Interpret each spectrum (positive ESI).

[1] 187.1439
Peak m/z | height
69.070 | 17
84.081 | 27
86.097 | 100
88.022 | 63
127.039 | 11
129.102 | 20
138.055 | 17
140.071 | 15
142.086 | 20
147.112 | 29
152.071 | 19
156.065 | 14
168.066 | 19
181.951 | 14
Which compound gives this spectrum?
Precursor loses C2H7N to 142.086. Ion C9H19N2O2+, likely [M+H]+ of C9H18N2O2; structure open. Confidence 0.73. RT = 1.7 min

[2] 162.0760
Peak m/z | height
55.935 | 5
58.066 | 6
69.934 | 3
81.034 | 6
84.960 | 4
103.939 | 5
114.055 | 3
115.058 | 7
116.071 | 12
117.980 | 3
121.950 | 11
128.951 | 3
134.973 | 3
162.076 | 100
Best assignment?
Precursor loses CH2O2 to 116.071. Ion formula C6H12NO4+; adduct and structure open. RT = 1.8 min

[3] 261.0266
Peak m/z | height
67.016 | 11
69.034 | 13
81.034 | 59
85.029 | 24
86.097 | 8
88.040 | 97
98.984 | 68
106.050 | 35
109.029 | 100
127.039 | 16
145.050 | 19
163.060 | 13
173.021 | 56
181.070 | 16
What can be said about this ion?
Precursor loses SO3 to 181.070. Fragments with one fitting formula: 109.029 C6H5O2+, 106.050 C3H8NO3+, 88.040 C3H6NO2+, 85.029 C4H5O2+, 81.034 C5H5O+. Ranked ion formulas (unconfirmed): C9H10ClN2O5+ (score 0.18, explains 78%). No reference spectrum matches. RT = 1.8 min

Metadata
Organism: Pavona decussata
MS platform: ThermoTM Q-ExactiveTM mass spectrometer
Preparation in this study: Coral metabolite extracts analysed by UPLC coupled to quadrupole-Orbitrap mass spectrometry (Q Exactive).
Run details: material: coral
Study: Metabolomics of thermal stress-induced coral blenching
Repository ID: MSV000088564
